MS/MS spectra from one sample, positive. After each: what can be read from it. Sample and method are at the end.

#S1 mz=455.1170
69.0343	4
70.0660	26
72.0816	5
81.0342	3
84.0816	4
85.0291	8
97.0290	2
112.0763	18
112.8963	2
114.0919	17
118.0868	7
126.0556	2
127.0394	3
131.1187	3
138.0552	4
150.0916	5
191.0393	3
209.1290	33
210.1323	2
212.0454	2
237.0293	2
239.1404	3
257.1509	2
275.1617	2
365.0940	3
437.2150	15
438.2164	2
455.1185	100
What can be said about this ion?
By mass alone: 131.1187 C6H15N2O+, 127.0394 C6H7O3+, 126.0556 C6H8NO2+, 118.0868 C5H12NO2+, 114.0919 C6H12NO+, 112.0763 C6H10NO+, 97.0290 C5H5O2+, 85.0291 C4H5O2+, 84.0816 C5H10N+, 81.0342 C5H5O+, 72.0816 C4H10N+, 70.0660 C4H8N+, 69.0343 C4H5O+. tR 42 s.

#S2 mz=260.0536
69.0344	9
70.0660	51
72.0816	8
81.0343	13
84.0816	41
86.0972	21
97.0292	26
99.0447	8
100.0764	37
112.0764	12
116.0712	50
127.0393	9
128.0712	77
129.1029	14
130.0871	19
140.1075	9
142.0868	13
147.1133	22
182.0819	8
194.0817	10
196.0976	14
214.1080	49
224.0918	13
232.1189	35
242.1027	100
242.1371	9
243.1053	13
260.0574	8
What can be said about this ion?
The ion is C11H11NNaO5+. This ion alone may not settle the call. tR 44 s.

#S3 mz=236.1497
57.0344	4	C3H5O+ (C7H17NO4 lost)
58.0661	10	C3H8N+ (C7H14O5 lost)
59.0739	5
60.0817	4	C3H10N+ (C7H12O5 lost)
72.0452	3	C3H6NO+ (C7H16O4 lost)
72.0816	2	C4H10N+ (C6H12O5 lost)
74.0610	5	C3H8NO+ (C7H14O4 lost)
75.0449	4	C3H7O2+ (C7H15NO3 lost)
84.0816	5	C5H10N+ (C5H12O5 lost)
85.0292	3	C4H5O2+ (C6H17NO3 lost)
86.0607	4	C4H8NO+ (C6H14O4 lost)
87.0448	11	C4H7O2+ (C6H15NO3 lost)
97.0293	2	C5H5O2+ (C5H17NO3 lost)
98.0609	4	C5H8NO+ (C5H14O4 lost)
102.0557	2	C4H8NO2+ (C6H14O3 lost)
112.0763	3	C6H10NO+ (C4H12O4 lost)
120.0664	2	C4H10NO3+ (C6H12O2 lost)
122.0241	3
126.0557	2	C6H8NO2+ (C4H14O3 lost)
130.0868	6	C6H12NO2+ (C4H10O3 lost)
144.0659	2
144.1028	2	C7H14NO2+ (C3H8O3 lost)
182.0815	2
190.1083	3	C8H16NO4+ (C2H6O lost)
200.0921	4
218.1033	14
219.1068	3
236.1500	100	C10H22NO5+ precursor
Identity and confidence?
C10H22NO5+; most likely C10H21NO5 as [M+H]+. No structure assigned. This scan alone may not settle the call. tR 47 s.

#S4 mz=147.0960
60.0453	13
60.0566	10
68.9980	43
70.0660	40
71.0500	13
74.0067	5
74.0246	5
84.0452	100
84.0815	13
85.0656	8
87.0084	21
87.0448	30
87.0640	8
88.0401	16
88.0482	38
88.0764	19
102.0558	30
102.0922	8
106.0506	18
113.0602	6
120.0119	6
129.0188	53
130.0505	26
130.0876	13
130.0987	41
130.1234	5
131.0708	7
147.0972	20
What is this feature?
[M+H]+ of C5H11N3O2; best candidate, uncertain: 4-guanidinobutanoic acid, NC(N)=NCCCC(=O)O. What was isolated is the M+1 isotope of that ion. tR 48 s.

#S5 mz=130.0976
70.0660	100	C4H8N+ (CH4N2O lost)
71.0693	7
84.0816	22
112.0875	21	C5H10N3+ (H2O lost)
130.0981	6	C5H12N3O+ precursor
Best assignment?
C5H12N3O+; most likely C5H11N3O as [M+H]+. No structure assigned. tR 57 s.
Possible structures for C5H11N3O [M+H]+ (probability): 4-guanidinobutanal, N=C(N)NCCCC=O (0.30) | 2-hydroxypyrrolidine-1-carboximidamide, N=C(N)N1CCCC1O (0.15) | not listed (0.55)

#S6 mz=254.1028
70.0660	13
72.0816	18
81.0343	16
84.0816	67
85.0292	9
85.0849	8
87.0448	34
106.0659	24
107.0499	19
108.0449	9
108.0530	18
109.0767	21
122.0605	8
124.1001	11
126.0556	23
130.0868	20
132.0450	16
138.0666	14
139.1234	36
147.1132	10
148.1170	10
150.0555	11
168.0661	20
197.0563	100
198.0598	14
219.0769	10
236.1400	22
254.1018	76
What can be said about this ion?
By mass alone: 168.0661 C8H10NO3+, 150.0555 C8H8NO2+, 147.1132 C6H15N2O2+, 138.0666 C6H8N3O+, 130.0868 C6H12NO2+, 126.0556 C6H8NO2+, 122.0605 C7H8NO+, 109.0767 C6H9N2+, 108.0449 C6H6NO+, 107.0499 C7H7O+, 106.0659 C7H8N+, 87.0448 C4H7O2+, 85.0292 C4H5O2+, 84.0816 C5H10N+, 81.0343 C5H5O+, 72.0816 C4H10N+. tR 58 s.

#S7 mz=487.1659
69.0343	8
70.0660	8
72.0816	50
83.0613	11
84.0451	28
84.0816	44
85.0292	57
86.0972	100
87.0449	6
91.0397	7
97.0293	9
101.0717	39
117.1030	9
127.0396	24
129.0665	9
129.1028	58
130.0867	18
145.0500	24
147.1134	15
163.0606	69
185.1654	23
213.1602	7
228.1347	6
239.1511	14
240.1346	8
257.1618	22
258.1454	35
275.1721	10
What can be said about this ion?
Neutral losses: C12H20O10 to 163.0606. By mass alone: 147.1134 C6H15N2O2+, 145.0500 C6H9O4+, 130.0867 C6H12NO2+, 129.1028 C6H13N2O+, 129.0665 C5H9N2O2+, 127.0396 C6H7O3+, 117.1030 C5H13N2O+, 101.0717 C4H9N2O+, 97.0293 C5H5O2+, 91.0397 C3H7O3+, 87.0449 C4H7O2+, 86.0972 C5H12N+, 85.0292 C4H5O2+, 84.0816 C5H10N+, 84.0451 C4H6NO+, 83.0613 C4H7N2+, 72.0816 C4H10N+, 69.0343 C4H5O+. Candidate ion formulas, none certain: C23H27N4O6S+ (score 0.24, explains 100%). tR 60 s.

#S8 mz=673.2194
61.0292	6	C2H5O2+
69.0344	36	C4H5O+
81.0342	40	C5H5O+
84.0815	3
85.0292	99	C4H5O2+
97.0292	37	C5H5O2+
99.0448	19	C5H7O2+
107.0497	10	C7H7O+
108.0532	5
109.0290	26	C6H5O2+
127.0395	60	C6H7O3+
128.0428	3
145.0502	21	C6H9O4+
163.0605	18	C6H11O5+
173.0451	8	C7H9O5+
187.0607	100	C8H11O5+
188.0635	5
205.0719	13	C8H13O6+
215.0560	6	C9H11O6+
271.0821	23	C12H15O7+
272.0851	3
295.0823	7	C14H15O7+
331.1033	23	C14H19O9+
332.1071	3
349.1141	25	C14H21O10+
350.1170	6
511.1684	9	C20H31O15+ (C6H10O5 lost)
673.2181	9	C26H41O20+ precursor
Identity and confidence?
C26H41O20+; most likely C26H40O20 as [M+H]+. No structure assigned. tR 60 s.

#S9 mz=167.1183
70.0660	34	C4H8N+ (C5H7NO lost)
79.0549	13	C6H7+ (C3H8N2O lost)
84.9605	29
85.0655	15	C5H9O+ (C4H6N2 lost)
94.0659	29	C6H8N+ (C3H7NO lost)
96.0452	24	C5H6NO+ (C4H9N lost)
96.0816	43	C6H10N+ (C3H5NO lost)
97.0292	35
108.0454	13	C6H6NO+ (C3H9N lost)
108.0814	12	C7H10N+ (C2H5NO lost)
109.0654	25	C7H9O+ (C2H6N2 lost)
110.0608	13	C6H8NO+ (C3H7N lost)
112.0765	12	C6H10NO+ (C3H5N lost)
121.0764	12	C7H9N2+ (C2H6O lost)
122.0607	96	C7H8NO+ (C2H7N lost)
122.0970	25	C8H12N+ (CH3NO lost)
123.0446	23
124.0764	22	C7H10NO+ (C2H5N lost)
126.0556	31
126.0919	57	C7H12NO+ (C2H3N lost)
138.0554	13
139.1234	15	C8H15N2+ (CO lost)
140.0347	83
140.0711	17
149.0712	22
150.0555	100
150.0917	42	C9H12NO+ (NH3 lost)
167.1186	26	C9H15N2O+ precursor
Annotation?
Ion formula probably C9H15N2O+. tR 65 s.

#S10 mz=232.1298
58.0661	13	C3H8N+ (C6H10N2O4 lost)
69.0344	10	C4H5O+ (C5H13N3O3 lost)
70.0659	8	C4H8N+ (C5H10N2O4 lost)
84.0452	25	C4H6NO+ (C5H12N2O3 lost)
84.0815	10	C5H10N+ (C4H8N2O4 lost)
85.0291	10	C4H5O2+ (C5H13N3O2 lost)
86.0608	48	C4H8NO+ (C5H10N2O3 lost)
86.0972	100	C5H12N+ (C4H6N2O4 lost)
87.0449	22	C4H7O2+ (C5H11N3O2 lost)
87.0642	10
97.0292	16	C5H5O2+ (C4H13N3O2 lost)
98.0608	36	C5H8NO+ (C4H10N2O3 lost)
99.0641	15
100.0653	8
104.0713	21	C4H10NO2+ (C5H8N2O2 lost)
124.0960	9
126.0920	31	C7H12NO+ (C2H6N2O3 lost)
130.0504	8	C5H8NO3+ (C4H10N2O lost)
146.0930	34	C5H12N3O2+ (C4H6O2 lost)
168.1031	13
172.0976	10	C8H14NO3+ (CH4N2O lost)
184.0867	13
186.1130	14
194.0823	16
196.0865	39
203.0780	16
214.0975	12
232.1307	23	C9H18N3O4+ precursor
Best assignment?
Ion formula probably C9H18N3O4+. The call may need more than this one scan. tR 65 s.
Possible structures for C9H17N3O4 [M+H]+ (probability): 5-amino-2-(4-aminobutanoylamino)-5-oxopentanoic acid, NCCCC(=O)NC(CCC(N)=O)C(=O)O (in silico) (0.14) | not listed (0.86)

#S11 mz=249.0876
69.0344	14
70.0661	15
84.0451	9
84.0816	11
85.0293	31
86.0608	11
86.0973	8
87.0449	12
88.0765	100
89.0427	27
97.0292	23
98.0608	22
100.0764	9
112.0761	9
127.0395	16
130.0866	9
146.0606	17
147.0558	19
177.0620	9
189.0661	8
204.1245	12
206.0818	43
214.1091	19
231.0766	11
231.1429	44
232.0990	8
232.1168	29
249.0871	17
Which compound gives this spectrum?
C12H13N2O4+; most likely C12H12N2O4 as [M+H]+. No structure assigned. tR 66 s.

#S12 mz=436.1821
62.0608	6
70.0659	17
81.0343	4	C5H5O+
84.0815	10
85.0292	26	C4H5O2+
97.0294	5	C5H5O2+
100.0765	5
107.0498	97	C7H7O+
108.0529	10
123.0449	5	C7H7O2+
133.0653	5	C9H9O+
136.0764	15
137.0596	4	C8H9O2+
142.0867	5
149.0230	4
149.0607	5	C9H9O2+
161.0598	15	C10H9O2+
166.0594	4
168.1030	5	C9H14NO2+
180.1015	4
182.0818	13	C9H12NO3+
203.0711	13	C12H11O3+
221.0818	12	C12H13O4+
239.0917	50
240.0971	11
275.1108	100
365.1272	4
418.1803	5
Best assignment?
C18H30NO11+; most likely C18H26O11 as [M+NH4]+. No structure assigned. tR 69 s.

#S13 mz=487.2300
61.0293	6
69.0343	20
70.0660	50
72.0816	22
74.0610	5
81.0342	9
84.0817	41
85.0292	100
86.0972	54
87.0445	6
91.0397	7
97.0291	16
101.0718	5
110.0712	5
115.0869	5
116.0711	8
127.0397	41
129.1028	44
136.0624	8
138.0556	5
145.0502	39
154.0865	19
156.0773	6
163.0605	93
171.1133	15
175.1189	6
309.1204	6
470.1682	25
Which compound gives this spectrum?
By mass alone: 171.1133 C8H15N2O2+, 156.0773 C6H10N3O2+, 145.0502 C6H9O4+, 136.0624 C5H6N5+, 129.1028 C6H13N2O+, 127.0397 C6H7O3+, 116.0711 C5H10NO2+, 115.0869 C5H11N2O+, 97.0291 C5H5O2+, 91.0397 C3H7O3+, 87.0445 C4H7O2+, 86.0972 C5H12N+, 85.0292 C4H5O2+, 84.0817 C5H10N+, 81.0342 C5H5O+, 72.0816 C4H10N+, 69.0343 C4H5O+. tR 71 s.

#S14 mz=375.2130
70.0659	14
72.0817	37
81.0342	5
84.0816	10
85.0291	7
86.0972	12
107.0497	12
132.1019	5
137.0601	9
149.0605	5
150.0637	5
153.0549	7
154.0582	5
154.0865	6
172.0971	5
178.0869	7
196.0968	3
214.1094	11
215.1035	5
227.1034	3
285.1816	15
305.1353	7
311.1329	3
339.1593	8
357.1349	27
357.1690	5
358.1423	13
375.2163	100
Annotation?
By mass alone: 107.0497 C7H7O+, 86.0972 C5H12N+, 85.0291 C4H5O2+, 84.0816 C5H10N+, 81.0342 C5H5O+, 70.0659 C4H8N+. tR 82 s.

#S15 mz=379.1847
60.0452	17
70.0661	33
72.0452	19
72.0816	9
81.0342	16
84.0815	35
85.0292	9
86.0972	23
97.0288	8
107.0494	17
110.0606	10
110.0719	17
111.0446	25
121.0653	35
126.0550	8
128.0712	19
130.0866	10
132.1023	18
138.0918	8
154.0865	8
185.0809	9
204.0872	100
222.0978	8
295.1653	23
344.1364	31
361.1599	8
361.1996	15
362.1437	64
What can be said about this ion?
By mass alone: 138.0918 C8H12NO+, 132.1023 C6H14NO2+, 130.0866 C6H12NO2+, 128.0712 C6H10NO2+, 121.0653 C8H9O+, 111.0446 C6H7O2+, 110.0719 C5H8N3+, 110.0606 C6H8NO+, 107.0494 C7H7O+, 97.0288 C5H5O2+, 86.0972 C5H12N+, 85.0292 C4H5O2+, 84.0815 C5H10N+, 81.0342 C5H5O+, 72.0816 C4H10N+, 72.0452 C3H6NO+, 60.0452 C2H6NO+. tR 83 s.

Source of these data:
Organism or sample type: Cyrtopodium glutiniferum
Acquired on: Q Exactive Plus
Preparation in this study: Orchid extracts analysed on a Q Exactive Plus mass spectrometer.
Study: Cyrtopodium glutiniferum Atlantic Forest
